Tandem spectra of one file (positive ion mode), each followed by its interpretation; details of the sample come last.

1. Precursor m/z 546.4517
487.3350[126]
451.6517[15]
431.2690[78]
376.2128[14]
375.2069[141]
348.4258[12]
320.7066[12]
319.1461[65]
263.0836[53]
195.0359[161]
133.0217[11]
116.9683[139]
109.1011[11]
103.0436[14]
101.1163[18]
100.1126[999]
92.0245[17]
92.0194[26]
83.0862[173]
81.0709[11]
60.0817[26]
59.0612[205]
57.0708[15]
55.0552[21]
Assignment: Formula candidates: C34H60NO4+ (score 0.14, explains 26%). By mass alone: 100.1126 C6H14N+, 83.0862 C6H11+. tR 8.4 min.

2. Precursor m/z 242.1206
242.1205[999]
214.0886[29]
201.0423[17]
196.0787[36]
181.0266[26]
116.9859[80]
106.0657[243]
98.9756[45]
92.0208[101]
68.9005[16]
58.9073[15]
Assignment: Mass differences fit C2H6O to 196.0787. By mass alone: 106.0657 C7H8N+. tR 8.2 min.

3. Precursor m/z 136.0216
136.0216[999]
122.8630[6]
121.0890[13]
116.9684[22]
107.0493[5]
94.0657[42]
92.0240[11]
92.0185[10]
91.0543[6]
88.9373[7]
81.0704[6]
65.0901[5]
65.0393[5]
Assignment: Ion formula probably C7H6NS+. The call may need more than this one scan. tR 8.4 min.

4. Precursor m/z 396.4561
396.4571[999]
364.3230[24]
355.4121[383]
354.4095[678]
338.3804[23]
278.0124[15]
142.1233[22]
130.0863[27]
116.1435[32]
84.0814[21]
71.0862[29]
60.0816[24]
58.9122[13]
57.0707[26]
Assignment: Ion formula C27H58N+; adduct and structure open. tR 8.5 min.

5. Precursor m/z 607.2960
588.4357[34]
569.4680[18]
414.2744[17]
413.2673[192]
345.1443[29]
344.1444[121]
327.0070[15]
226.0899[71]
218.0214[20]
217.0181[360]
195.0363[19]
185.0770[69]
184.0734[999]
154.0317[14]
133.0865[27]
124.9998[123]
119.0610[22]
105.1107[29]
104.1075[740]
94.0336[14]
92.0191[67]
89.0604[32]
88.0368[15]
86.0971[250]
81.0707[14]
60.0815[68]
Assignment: By mass alone: 104.1075 C5H14NO+, 86.0971 C5H12N+, 60.0815 C3H10N+. Often a marker: 104.1075 (choline); isomers are possible. tR 8.2 min.

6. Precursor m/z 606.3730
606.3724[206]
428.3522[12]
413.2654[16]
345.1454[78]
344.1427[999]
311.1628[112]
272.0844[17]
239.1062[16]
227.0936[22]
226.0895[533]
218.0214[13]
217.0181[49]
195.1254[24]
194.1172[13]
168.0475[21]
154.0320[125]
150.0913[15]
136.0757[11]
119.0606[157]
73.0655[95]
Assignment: By mass alone: 119.0606 C7H7N2+, 73.0655 C4H9O+. tR 8.0 min.

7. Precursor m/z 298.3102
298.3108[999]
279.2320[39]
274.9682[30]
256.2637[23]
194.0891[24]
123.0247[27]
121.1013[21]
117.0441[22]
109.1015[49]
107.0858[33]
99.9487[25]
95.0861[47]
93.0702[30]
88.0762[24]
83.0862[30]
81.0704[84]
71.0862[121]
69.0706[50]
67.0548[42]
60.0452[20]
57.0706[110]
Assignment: C19H40NO+; most likely C19H39NO as [M+H]+. No structure assigned. tR 8.0 min.
Fragment ions: 57.0706: C4H9+; 60.0452: C2H6NO+; 67.0548: C5H7+; 69.0706: C5H9+; 71.0862: C5H11+; 81.0704: C6H9+; 83.0862: C6H11+; 88.0762: C4H10NO+; 93.0702: C7H9+; 95.0861: C7H11+; 107.0858: C8H11+; 109.1015: C8H13+; 121.1013: C9H13+; 256.2637: C16H34NO+ (C3H6 lost); 298.3108: precursor

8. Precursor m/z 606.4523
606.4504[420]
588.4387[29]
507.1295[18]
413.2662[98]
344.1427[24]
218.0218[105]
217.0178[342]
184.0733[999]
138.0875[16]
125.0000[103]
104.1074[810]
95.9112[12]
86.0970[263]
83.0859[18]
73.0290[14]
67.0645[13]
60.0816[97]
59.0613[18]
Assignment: Likely the lipid LPC 24:1 (C32H64NO7P, [M+H]+). tR 8.2 min.
Fragment ions: 60.0816: C3H10N+; 86.0970: C5H12N+; 104.1074: C5H14NO+; 125.0000: C2H6O4P+; 184.0733: C5H15NO4P+; 606.4504: precursor

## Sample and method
Organism: Homo sapiens
Mass spectrometer: Q-Exactive MS
Study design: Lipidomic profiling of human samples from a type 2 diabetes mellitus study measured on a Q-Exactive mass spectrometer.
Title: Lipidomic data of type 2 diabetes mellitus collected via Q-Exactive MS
Keywords: metabolomics
